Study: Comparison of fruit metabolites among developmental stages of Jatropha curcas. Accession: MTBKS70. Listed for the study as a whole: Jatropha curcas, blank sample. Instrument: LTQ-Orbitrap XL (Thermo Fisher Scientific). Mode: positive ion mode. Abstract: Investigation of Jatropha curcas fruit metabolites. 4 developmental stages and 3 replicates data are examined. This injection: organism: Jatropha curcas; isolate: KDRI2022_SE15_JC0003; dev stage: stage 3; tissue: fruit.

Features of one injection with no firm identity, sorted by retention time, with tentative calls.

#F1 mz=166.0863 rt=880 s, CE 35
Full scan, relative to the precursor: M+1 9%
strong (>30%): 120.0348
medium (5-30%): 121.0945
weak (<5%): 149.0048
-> Ion formula probably C9H12NO2+. A better scan would help confirm this. Some main peaks are unassigned, so the spectrum may be mixed.

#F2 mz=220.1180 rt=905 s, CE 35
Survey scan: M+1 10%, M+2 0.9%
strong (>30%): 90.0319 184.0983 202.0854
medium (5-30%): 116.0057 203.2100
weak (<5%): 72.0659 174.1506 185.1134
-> Ion formula C9H18NO5+; adduct and structure open. A better scan would help confirm this.
Candidates for C9H17NO5 [M+H]+, with the chance of each: pantothenic acid, CC(C)(CO)C(O)C(=O)NCCC(=O)O 0.36 | Hyacinthacine c4, CC1C(O)C(O)C2C(O)C(O)C(CO)N12 0.07 | not listed 0.57
Fragment ions: m/z 184.0983 C9H14NO3+ (loss of 2 H2O)

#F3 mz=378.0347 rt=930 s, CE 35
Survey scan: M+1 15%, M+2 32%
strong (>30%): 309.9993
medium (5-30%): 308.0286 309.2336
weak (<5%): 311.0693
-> Likely inorganic or metal-containing ion. A better scan would help confirm this.

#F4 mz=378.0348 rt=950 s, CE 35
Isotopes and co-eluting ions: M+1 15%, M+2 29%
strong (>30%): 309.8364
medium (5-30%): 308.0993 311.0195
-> Likely inorganic or metal-containing ion. A better scan would help confirm this.

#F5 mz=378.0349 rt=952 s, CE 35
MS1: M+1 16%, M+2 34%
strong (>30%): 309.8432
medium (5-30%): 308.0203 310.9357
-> Likely inorganic or metal-containing ion. A better scan would help confirm this.

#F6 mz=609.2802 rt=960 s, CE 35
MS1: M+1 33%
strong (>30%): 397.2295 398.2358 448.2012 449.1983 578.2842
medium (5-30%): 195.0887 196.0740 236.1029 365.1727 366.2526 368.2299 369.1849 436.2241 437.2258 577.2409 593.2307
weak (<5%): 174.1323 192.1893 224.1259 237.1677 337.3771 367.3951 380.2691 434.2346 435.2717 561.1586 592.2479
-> [M+H]+ of C33H40N2O9; best candidate, uncertain: Reserpine, COC(=O)C1C2CC3c4[nH]c5cc(OC)ccc5c4CCN3CC2CC(OC(=O)c2cc(OC)c(OC)c(OC)c2)C1OC. A better scan would help confirm this.
Candidates for C33H40N2O9 [M+H]+, with the chance of each: Reserpine, COC(=O)C1C2CC3c4[nH]c5cc(OC)ccc5c4CCN3CC2CC(OC(=O)c2cc(OC)c(OC)c(OC)c2)C1OC 0.52 | Methoserpidine, COC(=O)C1C2CC3c4[nH]c5ccc(OC)cc5c4CCN3CC2CC(OC(=O)c2cc(OC)c(OC)c(OC)c2)C1OC 0.19 | COC(=O)C1C2CC3C4N=c5cc(OC)ccc5=C4CCN3CC2CC(OC(=O)c2cc(OC)c(OC)c(OC)c2)C1OC 0.04 | not listed 0.25
Fragment ions: m/z 196.0740 C13H10NO+ | m/z 437.2258 C22H33N2O7+ | m/z 449.1983 C27H29O6+

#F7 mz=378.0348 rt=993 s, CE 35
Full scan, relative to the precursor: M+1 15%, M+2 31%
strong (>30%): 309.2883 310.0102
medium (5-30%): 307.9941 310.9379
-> Likely inorganic or metal-containing ion. A better scan would help confirm this.

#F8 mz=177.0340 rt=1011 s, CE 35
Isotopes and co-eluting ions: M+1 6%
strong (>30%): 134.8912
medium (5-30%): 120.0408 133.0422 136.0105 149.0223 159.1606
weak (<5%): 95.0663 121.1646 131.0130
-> Likely inorganic or metal-containing ion. A better scan would help confirm this.
